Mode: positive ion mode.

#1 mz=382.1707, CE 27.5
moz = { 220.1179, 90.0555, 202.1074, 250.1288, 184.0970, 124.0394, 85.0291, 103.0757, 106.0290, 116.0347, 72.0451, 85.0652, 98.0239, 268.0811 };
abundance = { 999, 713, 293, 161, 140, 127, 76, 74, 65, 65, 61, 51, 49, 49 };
Tentatively CC(C)(COC1OC(CO)C(O)C(O)C1O)C(O)C(=O)NCCC(=O)O or a related isomer (C15H27NO10, [M+H]+). Confidence 0.66.
Candidates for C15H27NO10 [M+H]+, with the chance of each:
  CC(C)(COC1OC(CO)C(O)C(O)C1O)C(O)C(=O)NCCC(=O)O, p=22%
  none of these, p=78%
Peak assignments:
  72.0451 = C3H6NO+
  85.0291 = C4H5O2+
  85.0652 = C5H9O+
  90.0555 = C3H8NO2+
  98.0239 = C4H4NO2+
  103.0757 = C5H11O2+
  106.0290 = C6H4NO+
  116.0347 = C4H6NO3+
  124.0394 = C6H6NO2+
  184.0970 = C9H14NO3+ (C6H14O7 lost)
  202.1074 = C9H16NO4+ (C6H12O6 lost)
  220.1179 = C9H18NO5+ (C6H10O5 lost)
  250.1288 = C10H20NO6+ (C5H8O4 lost)
  268.0811 = C12H14NO6+ (C3H14O4 lost)

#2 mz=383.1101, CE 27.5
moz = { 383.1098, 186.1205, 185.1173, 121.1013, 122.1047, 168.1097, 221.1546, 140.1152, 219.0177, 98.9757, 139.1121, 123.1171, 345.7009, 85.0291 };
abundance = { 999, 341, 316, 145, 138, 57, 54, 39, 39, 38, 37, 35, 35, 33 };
By mass alone: 139.1121 C9H15O+, 123.1171 C9H15+, 121.1013 C9H13+.

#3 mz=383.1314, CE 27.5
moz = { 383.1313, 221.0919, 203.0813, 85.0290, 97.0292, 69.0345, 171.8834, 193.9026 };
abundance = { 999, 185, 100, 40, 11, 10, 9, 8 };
Not annotated.

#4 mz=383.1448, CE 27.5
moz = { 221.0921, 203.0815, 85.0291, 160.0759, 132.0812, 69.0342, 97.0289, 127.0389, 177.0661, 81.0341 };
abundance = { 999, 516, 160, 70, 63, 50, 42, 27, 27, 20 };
Likely formula C17H22N2O8 ([M+H]+, ion C17H23N2O8+). Confidence 0.85.
Peak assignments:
  69.0342 = C4H5O+
  85.0291 = C4H5O2+
  97.0289 = C5H5O2+
  132.0812 = C9H10N+
  160.0759 = C10H10NO+
  203.0815 = C11H11N2O2+ (C6H12O6 lost)
  221.0921 = C11H13N2O3+ (C6H10O5 lost)

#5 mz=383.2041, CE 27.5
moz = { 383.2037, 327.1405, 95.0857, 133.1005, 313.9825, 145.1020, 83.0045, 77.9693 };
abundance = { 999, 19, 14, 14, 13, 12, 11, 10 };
Tentative composition C18H32NaO7+.

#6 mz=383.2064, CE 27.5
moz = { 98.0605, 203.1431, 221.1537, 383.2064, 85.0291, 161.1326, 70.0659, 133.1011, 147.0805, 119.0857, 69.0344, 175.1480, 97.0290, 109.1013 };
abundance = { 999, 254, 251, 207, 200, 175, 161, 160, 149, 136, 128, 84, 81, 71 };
Mass differences fit C6H10O5 to 221.1537, C6H12O6 to 203.1431. By mass alone: 161.1326 C12H17+, 133.1011 C10H13+, 119.0857 C9H11+, 109.1013 C8H13+, 98.0605 C5H8NO+, 97.0290 C5H5O2+.

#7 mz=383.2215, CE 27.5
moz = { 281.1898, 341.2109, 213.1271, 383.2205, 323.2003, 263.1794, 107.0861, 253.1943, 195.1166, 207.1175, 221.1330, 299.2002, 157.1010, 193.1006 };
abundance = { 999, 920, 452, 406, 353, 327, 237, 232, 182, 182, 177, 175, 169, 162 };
Tentative composition C24H31O4+. Confidence 0.88.
Peak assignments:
  107.0861 = C8H11+
  157.1010 = C12H13+
  193.1006 = C15H13+ (C9H18O4 lost)
  195.1166 = C15H15+ (C9H16O4 lost)
  207.1175 = C16H15+ (C8H16O4 lost)
  213.1271 = C15H17O+ (C9H14O3 lost)
  221.1330 = C17H17+ (C7H14O4 lost)
  263.1794 = C20H23+ (C4H8O4 lost)
  281.1898 = C20H25O+ (C4H6O3 lost)
  299.2002 = C20H27O2+ (C4H4O2 lost)
  323.2003 = C22H27O2+ (C2H4O2 lost)
  341.2109 = C22H29O3+ (C2H2O lost)
  383.2205 = precursor

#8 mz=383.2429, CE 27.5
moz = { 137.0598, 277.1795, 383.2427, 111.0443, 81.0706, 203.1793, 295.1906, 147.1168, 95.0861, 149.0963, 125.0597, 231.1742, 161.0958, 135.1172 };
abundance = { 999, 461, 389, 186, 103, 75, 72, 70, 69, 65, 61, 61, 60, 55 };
Likely formula C21H34O6 ([M+H]+, ion C21H35O6+). Confidence 0.81.
Peak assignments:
  81.0706 = C6H9+
  95.0861 = C7H11+
  111.0443 = C6H7O2+
  125.0597 = C7H9O2+
  135.1172 = C10H15+
  137.0598 = C8H9O2+
  147.1168 = C11H15+
  149.0963 = C10H13O+
  161.0958 = C11H13O+
  203.1793 = C15H23+ (C6H12O6 lost)
  231.1742 = C16H23O+ (C5H12O5 lost)
  277.1795 = C17H25O3+ (C4H10O3 lost)
  295.1906 = C17H27O4+ (C4H8O2 lost)
  383.2427 = precursor

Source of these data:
Study organism: Taxus wallichiana var. chinensis
MS platform: Q Exactive
Data set: Reference metabolome of Taxus wallichiana var. chinensis, several tissues, redundant spectra removed
